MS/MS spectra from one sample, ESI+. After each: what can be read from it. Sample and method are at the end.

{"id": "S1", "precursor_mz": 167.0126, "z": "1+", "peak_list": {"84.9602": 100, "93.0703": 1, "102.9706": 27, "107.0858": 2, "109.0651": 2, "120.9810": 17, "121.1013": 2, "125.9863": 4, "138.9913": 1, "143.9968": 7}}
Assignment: Reads as inorganic or metal-containing ion. Confidence 0.80. Eluted at 3.8 min.

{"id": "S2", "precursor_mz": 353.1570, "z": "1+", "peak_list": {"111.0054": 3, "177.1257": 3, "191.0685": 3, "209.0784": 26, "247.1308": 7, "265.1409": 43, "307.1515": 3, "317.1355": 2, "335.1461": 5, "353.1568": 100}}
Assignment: Ion C16H26NaO7+, likely [M+Na]+ of C16H26O7; structure open. Confidence 0.82. Eluted at 4.1 min.
Fragment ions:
  111.0054 C3H4NaO3+
  177.1257 C10H18NaO+
  191.0685 C9H12NaO3+
  209.0784 C9H14NaO4+
  247.1308 C13H20NaO3+
  265.1409 C13H22NaO4+ (loss of C3H4O3)
  307.1515 C15H24NaO5+ (loss of CH2O2)
  353.1568 precursor

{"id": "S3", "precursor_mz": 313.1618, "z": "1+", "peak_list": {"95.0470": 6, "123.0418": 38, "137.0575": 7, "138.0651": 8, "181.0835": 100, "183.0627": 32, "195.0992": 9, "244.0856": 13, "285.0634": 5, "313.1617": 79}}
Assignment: Ion C14H26NaO6+, likely [M+Na]+ of C14H26O6; structure open. Confidence 0.86. Eluted at 4.0 min.
Fragment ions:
  95.0470 C4H8NaO+
  123.0418 C5H8NaO2+
  137.0575 C6H10NaO2+
  181.0835 C8H14NaO3+
  183.0627 C7H12NaO4+
  195.0992 C9H16NaO3+
  313.1617 precursor

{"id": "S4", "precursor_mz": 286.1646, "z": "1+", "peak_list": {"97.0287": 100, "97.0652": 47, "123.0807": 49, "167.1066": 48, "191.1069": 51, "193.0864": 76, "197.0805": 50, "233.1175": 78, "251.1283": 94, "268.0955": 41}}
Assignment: Neutral losses: H2O + NH3 to 251.1283. Candidate ion formulas, none certain: C14H24NO5+ (score 0.86, explains 86%). Assuming C14H24NO5+: assigned ions: 251.1283 C14H19O4+, 233.1175 C14H17O3+, 197.0805 C10H13O4+, 193.0864 C11H13O3+, 191.1069 C12H15O2+, 167.1066 C10H15O2+, 97.0652 C6H9O+, 97.0287 C5H5O2+. Eluted at 3.9 min.

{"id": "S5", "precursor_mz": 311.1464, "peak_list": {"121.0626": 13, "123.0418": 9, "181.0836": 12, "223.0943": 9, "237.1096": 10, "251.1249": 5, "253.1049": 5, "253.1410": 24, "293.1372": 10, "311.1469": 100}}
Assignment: Ion C14H24NaO6+, likely [M+Na]+ of C14H24O6; structure open. Confidence 0.78. Eluted at 4.0 min.
Fragment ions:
  121.0626 C6H10NaO+
  123.0418 C5H8NaO2+
  181.0836 C8H14NaO3+
  223.0943 C10H16NaO4+ (loss of C4H8O2)
  237.1096 C11H18NaO4+ (loss of C3H6O2)
  253.1049 C11H18NaO5+ (loss of C3H6O)
  253.1410 C12H22NaO4+ (loss of C2H2O2)
  293.1372 C14H22NaO5+ (loss of H2O)
  311.1469 precursor

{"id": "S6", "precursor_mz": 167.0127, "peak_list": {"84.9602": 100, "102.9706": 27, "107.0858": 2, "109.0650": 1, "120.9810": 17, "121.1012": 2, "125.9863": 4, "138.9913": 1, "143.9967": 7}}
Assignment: Reads as inorganic or metal-containing ion. Confidence 0.80. Eluted at 4.0 min.

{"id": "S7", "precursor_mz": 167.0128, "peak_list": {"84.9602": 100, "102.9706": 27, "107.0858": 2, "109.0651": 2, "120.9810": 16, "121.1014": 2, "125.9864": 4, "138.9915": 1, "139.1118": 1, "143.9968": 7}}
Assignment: Reads as inorganic or metal-containing ion. Confidence 0.80. Eluted at 4.1 min.

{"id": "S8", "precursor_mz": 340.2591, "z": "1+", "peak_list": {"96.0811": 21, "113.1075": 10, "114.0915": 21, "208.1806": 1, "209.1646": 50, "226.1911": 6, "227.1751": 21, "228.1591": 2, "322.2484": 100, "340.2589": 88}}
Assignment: Composition C18H34N3O3+; not identified further. Likely class: Lactams. Confidence 0.99. Eluted at 3.8 min.
Fragment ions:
  96.0811 C6H10N+
  113.1075 C6H13N2+
  114.0915 C6H12NO+
  209.1646 C12H21N2O+
  226.1911 C12H24N3O+
  227.1751 C12H23N2O2+
  340.2589 precursor

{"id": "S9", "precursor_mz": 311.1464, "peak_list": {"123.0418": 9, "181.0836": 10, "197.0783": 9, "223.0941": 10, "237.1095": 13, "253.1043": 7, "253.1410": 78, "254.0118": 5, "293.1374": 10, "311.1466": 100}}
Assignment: Ion C14H24NaO6+, likely [M+Na]+ of C14H24O6; structure open. Confidence 0.78. Eluted at 4.2 min.
Fragment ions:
  123.0418 C5H8NaO2+
  181.0836 C8H14NaO3+
  197.0783 C8H14NaO4+
  223.0941 C10H16NaO4+ (loss of C4H8O2)
  237.1095 C11H18NaO4+ (loss of C3H6O2)
  253.1043 C11H18NaO5+ (loss of C3H6O)
  253.1410 C12H22NaO4+ (loss of C2H2O2)
  293.1374 C14H22NaO5+ (loss of H2O)
  311.1466 precursor

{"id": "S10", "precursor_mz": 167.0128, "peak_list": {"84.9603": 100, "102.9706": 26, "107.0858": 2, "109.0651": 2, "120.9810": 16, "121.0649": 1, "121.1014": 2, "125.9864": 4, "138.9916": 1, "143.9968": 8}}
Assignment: Reads as inorganic or metal-containing ion. Confidence 0.80. Eluted at 4.2 min.

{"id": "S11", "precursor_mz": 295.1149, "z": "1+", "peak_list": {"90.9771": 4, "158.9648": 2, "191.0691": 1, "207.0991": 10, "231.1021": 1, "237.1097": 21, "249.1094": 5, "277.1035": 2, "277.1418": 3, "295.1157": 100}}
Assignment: Ion C13H20NaO6+, likely [M+Na]+ of C13H20O6; structure open. Confidence 0.81. Eluted at 4.0 min.
Fragment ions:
  191.0691 C9H12NaO3+
  207.0991 C10H16NaO3+ (loss of C3H4O3)
  237.1097 C11H18NaO4+ (loss of C2H2O2)
  249.1094 C12H18NaO4+ (loss of CH2O2)
  295.1157 precursor

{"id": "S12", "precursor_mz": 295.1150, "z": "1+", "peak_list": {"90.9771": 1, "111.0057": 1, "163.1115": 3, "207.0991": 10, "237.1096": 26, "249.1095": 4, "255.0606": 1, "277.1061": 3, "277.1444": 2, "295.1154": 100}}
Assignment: Ion C13H20NaO6+, likely [M+Na]+ of C13H20O6; structure open. Confidence 0.85. Eluted at 3.9 min.
Fragment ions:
  111.0057 C3H4NaO3+
  163.1115 C11H15O+
  207.0991 C10H16NaO3+ (loss of C3H4O3)
  237.1096 C11H18NaO4+ (loss of C2H2O2)
  249.1095 C12H18NaO4+ (loss of CH2O2)
  277.1061 C13H18NaO5+ (loss of H2O)
  295.1154 precursor

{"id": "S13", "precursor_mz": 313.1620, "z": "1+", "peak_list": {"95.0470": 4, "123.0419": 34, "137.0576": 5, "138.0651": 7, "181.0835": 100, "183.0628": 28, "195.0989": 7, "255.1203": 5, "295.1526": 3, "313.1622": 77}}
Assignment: Ion C14H26NaO6+, likely [M+Na]+ of C14H26O6; structure open. Confidence 0.87. Eluted at 4.1 min.
Fragment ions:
  95.0470 C4H8NaO+
  123.0419 C5H8NaO2+
  137.0576 C6H10NaO2+
  181.0835 C8H14NaO3+
  183.0628 C7H12NaO4+
  195.0989 C9H16NaO3+
  255.1203 C11H20NaO5+ (loss of C3H6O)
  313.1622 precursor

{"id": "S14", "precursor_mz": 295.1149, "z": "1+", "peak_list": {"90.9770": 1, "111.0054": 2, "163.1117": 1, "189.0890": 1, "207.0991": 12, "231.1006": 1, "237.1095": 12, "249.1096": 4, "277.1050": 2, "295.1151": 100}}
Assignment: Ion C13H20NaO6+, likely [M+Na]+ of C13H20O6; structure open. Confidence 0.88. Eluted at 3.8 min.
Fragment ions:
  111.0054 C3H4NaO3+
  163.1117 C11H15O+
  189.0890 C10H14NaO2+
  207.0991 C10H16NaO3+ (loss of C3H4O3)
  231.1006 C12H16NaO3+ (loss of CH2O2 + H2O)
  237.1095 C11H18NaO4+ (loss of C2H2O2)
  249.1096 C12H18NaO4+ (loss of CH2O2)
  277.1050 C13H18NaO5+ (loss of H2O)
  295.1151 precursor

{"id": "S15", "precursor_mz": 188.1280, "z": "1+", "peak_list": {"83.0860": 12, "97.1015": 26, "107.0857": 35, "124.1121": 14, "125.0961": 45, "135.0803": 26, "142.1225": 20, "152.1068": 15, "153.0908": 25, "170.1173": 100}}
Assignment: Tentatively 9-amino-9-oxononanoic acid, NC(=O)CCCCCCCC(=O)O (C9H17NO3, [M+H]+). Likely class: Fatty Acyls. Confidence 0.53. Eluted at 4.0 min.
Fragment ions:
  83.0860 C6H11+
  97.1015 C7H13+ (loss of C2H5NO3)
  107.0857 C8H11+ (loss of CH7NO3)
  124.1121 C8H14N+ (loss of CH2O2 + H2O)
  125.0961 C8H13O+ (loss of CH5NO2)
  135.0803 C9H11O+ (loss of 2 H2O + NH3)
  142.1225 C8H16NO+ (loss of CH2O2)
  152.1068 C9H14NO+ (loss of 2 H2O)
  153.0908 C9H13O2+ (loss of H2O + NH3)
  170.1173 C9H16NO2+ (loss of H2O)
Chance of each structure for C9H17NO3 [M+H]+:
  53% 9-amino-9-oxononanoic acid, NC(=O)CCCCCCCC(=O)O
  7% 8-amino-7-oxononanoic acid, CC(N)C(=O)CCCCCC(=O)O
  5% 8-amino-2-methyl-8-oxooctanoic acid, CC(CCCCCC(N)=O)C(=O)O
  35% something else

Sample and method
Source given for the study: environmental samples
Mass spectrometer: Q Exactive
Sample: method: positive mode
Study: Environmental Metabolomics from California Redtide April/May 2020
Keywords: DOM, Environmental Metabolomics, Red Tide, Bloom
